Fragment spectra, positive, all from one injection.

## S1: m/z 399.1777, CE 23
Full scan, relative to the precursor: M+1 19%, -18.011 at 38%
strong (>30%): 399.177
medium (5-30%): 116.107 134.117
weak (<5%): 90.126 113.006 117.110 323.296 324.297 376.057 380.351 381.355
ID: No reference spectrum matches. No formula scored well. RT 26.9 min.

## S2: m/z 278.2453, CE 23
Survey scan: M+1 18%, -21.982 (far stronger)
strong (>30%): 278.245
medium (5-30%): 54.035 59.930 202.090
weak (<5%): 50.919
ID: Tentative composition C16H33NNaO+. Another ion of the same compound would help confirm this. RT 26.8 min.

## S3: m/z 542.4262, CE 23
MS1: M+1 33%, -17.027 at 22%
strong (>30%): 89.060 [C4H9O2+] 133.086 [C6H13O3+] 371.311 392.917 525.399 [C27H57O9+ (loss of NH3)]
ID: Tentative composition C27H60NO9+. RT 26.9 min.
Possible structures for C27H56O9 [M+NH4]+ (probability): CCCCCCCCCCCOCCOCCOCCOCCOCCOCCOCCOCCO (0.37) | not listed (0.63)

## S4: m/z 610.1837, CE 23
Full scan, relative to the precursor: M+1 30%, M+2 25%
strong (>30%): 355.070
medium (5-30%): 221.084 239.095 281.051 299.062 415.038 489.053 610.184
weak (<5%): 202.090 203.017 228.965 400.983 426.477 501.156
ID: Likely siloxane background ion. RT 26.8 min.

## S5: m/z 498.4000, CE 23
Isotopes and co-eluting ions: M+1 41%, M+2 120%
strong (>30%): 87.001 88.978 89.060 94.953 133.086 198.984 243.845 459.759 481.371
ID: Ion formula C25H56NO8+; adduct and structure open. This scan alone may not settle the call. RT 26.9 min.

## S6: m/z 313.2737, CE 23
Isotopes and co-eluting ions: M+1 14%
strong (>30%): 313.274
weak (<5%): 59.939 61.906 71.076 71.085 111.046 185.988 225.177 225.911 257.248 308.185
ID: Tentative composition C19H37O3+. Possibly formed in the source. RT 26.9 min.

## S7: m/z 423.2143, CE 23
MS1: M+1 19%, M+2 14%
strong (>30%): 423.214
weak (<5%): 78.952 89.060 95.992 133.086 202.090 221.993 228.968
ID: Tentative composition C24H32NaO5+. Another ion of the same compound would help confirm this. RT 26.9 min.

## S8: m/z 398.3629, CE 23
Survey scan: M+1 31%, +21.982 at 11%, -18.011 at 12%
strong (>30%): 116.107 [C6H14NO+] 134.117 [C6H16NO2+] 380.352 [C24H46NO2+ (loss of H2O)] 398.363 [precursor]
medium (5-30%): 98.096 [C6H12N+] 323.294 [C21H39O2+ (loss of C3H9NO)]
weak (<5%): 127.140 161.211 228.964
ID: Tentatively the lipid FA 18:1 amide of diisopropanolamine (C24H47NO3, [M+H]+). RT 26.9 min.

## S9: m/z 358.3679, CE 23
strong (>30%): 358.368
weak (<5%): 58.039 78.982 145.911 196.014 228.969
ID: Tentative composition C22H48NO2+. The spectrum may be mixed. RT 26.9 min.

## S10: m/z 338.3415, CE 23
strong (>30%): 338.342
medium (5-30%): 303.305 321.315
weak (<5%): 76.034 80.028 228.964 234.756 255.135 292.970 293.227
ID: Ion formula C22H44NO+; adduct and structure open. RT 26.8 min.

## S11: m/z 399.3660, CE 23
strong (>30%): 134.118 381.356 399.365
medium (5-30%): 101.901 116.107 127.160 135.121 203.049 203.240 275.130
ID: Ion formula C24H48NO3+; adduct and structure open. The selected precursor is its M+1 isotope peak. The spectrum may be mixed. RT 26.9 min.

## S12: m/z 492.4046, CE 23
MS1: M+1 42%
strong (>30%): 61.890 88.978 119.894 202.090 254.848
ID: Tentative composition C30H54NO4+. This scan alone may not settle the call. Much of the strong signal is not assigned to this ion. RT 26.9 min.

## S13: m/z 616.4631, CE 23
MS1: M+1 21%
strong (>30%): 71.085 [C5H11+] 89.060 [C4H9O2+] 110.946 127.861 133.086 [C6H13O3+] 177.112 [C8H17O4+] 199.014 221.138 [C10H21O5+] 229.216 [C14H29O2+] 379.974 381.145 403.340
ID: C30H66NO11+; most likely C30H62O11 as [M+NH4]+. No structure assigned. This scan alone may not settle the call. RT 26.8 min.
Possible structures for C30H62O11 [M+NH4]+ (probability): CCCCCCCCCCOCCOCCOCCOCCOCCOCCOCCOCCOCCOCCO (0.37) | CCCCCCCCCCCCOOCCOCCOCCOCCOCCOCCOCCOCCOCCO (0.09) | CCCCCCOCCOCCOCCOCCOCCOCCOCCOCCOCCOCCOCCCC (0.08) | not listed (0.46)

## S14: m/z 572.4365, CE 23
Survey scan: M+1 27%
strong (>30%): 89.060 [C4H9O2+] 133.086 [C6H13O3+] 177.112 [C8H17O4+] 228.962 228.974 555.411 [C28H59O10+ (loss of NH3)]
medium (5-30%): 68.963 153.034
ID: Tentatively CCCCCCCCCCOCCOCCOCCOCCOCCOCCOCCOCCOCCO or a related isomer (C28H58O10, [M+NH4]+). Class: Organooxygen compounds. RT 26.8 min.
Possible structures for C28H58O10 [M+NH4]+ (probability): CCCCCCCCCCOCCOCCOCCOCCOCCOCCOCCOCCOCCO (0.51) | CC(C)CCCCCCCOCCOCCOCCOCCOCCOCCOCCOCCOCCO (0.04) | not listed (0.45)

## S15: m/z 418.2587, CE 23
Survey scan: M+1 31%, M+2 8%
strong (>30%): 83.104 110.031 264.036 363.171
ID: Tentative composition C24H36NO5+. Much of the strong signal is not assigned to this ion. RT 26.8 min.

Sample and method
Organism: Homo sapiens
MS platform: Thermo Orbitrap Exploris 240
Study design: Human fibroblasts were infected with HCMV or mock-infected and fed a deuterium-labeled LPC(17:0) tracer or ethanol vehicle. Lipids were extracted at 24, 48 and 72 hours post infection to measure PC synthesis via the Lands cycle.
This injection: material: cultured fibroblast cells; time: 48 hours post infection; strain: HFF-hTERT fibroblasts; treatment: HCMV infection (TB40/E-GFP)
Study: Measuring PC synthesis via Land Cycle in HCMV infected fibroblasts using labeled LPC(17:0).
